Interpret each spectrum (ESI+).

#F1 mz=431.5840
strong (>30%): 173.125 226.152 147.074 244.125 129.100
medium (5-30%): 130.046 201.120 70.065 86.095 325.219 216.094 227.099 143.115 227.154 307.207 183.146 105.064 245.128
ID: By mass alone: 105.064 C3H9N2O2+, 86.095 C5H12N+, 70.065 C4H8N+. Possible markers: 86.095 (leucine or isoleucine immonium), 70.065 (proline immonium). RT = 3.8 min

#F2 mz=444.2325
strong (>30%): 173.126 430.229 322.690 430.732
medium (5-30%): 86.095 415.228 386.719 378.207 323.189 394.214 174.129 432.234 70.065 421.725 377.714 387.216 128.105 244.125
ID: By mass alone: 86.095 C5H12N+, 70.065 C4H8N+. Possible markers: 86.095 (leucine or isoleucine immonium). RT = 3.8 min

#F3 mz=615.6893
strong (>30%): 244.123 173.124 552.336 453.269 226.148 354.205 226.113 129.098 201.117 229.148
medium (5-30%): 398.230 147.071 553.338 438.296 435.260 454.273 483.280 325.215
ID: Not annotated. RT = 3.8 min

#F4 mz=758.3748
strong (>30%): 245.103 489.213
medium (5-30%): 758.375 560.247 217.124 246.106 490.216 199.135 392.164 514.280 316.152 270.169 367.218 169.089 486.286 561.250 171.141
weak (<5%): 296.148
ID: Ranked ion formulas (unconfirmed): C40H56NO13+ (score 0.13, explains 97%). RT = 3.9 min

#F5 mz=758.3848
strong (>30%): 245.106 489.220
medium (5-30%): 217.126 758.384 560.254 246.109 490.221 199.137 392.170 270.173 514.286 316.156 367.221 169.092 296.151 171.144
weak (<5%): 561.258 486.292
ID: Unassigned. RT = 3.9 min

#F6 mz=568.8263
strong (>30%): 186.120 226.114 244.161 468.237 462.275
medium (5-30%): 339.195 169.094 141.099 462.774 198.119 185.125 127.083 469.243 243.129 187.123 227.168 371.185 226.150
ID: No confident match or formula. RT = 3.9 min

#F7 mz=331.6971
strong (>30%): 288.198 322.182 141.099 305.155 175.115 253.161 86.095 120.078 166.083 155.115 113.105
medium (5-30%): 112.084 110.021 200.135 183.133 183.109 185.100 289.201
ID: By mass alone: 113.105 C6H13N2+, 86.095 C5H12N+. Possible markers: 86.095 (leucine or isoleucine immonium). RT = 4.0 min

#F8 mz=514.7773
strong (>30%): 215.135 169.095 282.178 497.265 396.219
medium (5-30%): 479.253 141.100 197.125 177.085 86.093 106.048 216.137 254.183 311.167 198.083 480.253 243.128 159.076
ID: By mass alone: 106.048 C3H8NO3+. RT = 4.0 min

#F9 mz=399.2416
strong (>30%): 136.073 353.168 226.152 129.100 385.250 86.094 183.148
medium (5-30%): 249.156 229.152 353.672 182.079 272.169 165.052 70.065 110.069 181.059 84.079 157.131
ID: By mass alone: 86.094 C5H12N+, 84.079 C5H10N+, 70.065 C4H8N+. Possible markers: 86.094 (leucine or isoleucine immonium), 84.079 (lysine or pipecolate immonium), 70.065 (proline immonium). RT = 4.0 min

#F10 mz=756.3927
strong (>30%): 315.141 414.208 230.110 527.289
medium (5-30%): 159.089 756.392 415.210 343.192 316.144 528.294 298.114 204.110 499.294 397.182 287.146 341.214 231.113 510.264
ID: Ranked ion formulas (unconfirmed): C36H58N3O14+ (score 0.08, explains 98%). RT = 4.0 min

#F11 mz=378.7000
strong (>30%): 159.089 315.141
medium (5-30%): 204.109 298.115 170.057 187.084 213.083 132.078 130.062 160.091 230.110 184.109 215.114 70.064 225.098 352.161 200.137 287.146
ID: By mass alone: 70.064 C4H8N+. RT = 4.0 min

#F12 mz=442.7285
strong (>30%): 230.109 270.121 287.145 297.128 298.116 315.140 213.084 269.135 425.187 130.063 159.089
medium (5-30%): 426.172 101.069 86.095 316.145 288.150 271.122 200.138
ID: By mass alone: 101.069 C4H9N2O+, 86.095 C5H12N+. Possible markers: 86.095 (leucine or isoleucine immonium). RT = 4.0 min

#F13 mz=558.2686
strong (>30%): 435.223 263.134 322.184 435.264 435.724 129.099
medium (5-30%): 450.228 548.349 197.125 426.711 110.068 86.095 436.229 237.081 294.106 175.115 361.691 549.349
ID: By mass alone: 86.095 C5H12N+. Possible markers: 86.095 (leucine or isoleucine immonium). RT = 4.0 min

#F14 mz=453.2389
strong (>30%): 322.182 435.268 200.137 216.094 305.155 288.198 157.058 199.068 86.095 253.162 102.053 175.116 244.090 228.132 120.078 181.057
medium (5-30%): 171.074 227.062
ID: By mass alone: 102.053 C4H8NO2+, 86.095 C5H12N+. Possible markers: 86.095 (leucine or isoleucine immonium). RT = 4.0 min

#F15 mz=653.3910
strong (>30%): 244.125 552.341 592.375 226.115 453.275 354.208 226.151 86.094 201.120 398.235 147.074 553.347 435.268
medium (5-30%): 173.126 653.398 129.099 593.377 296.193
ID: By mass alone: 147.074 C5H11N2O3+, 86.094 C5H12N+. Possible markers: 86.094 (leucine or isoleucine immonium). RT = 4.0 min

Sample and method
Source given for the study: food metagenome
Instrument: maXis
Sample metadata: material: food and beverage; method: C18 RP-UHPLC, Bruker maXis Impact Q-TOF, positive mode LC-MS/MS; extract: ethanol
Study: Global Foodomics dataset 3500
MassIVE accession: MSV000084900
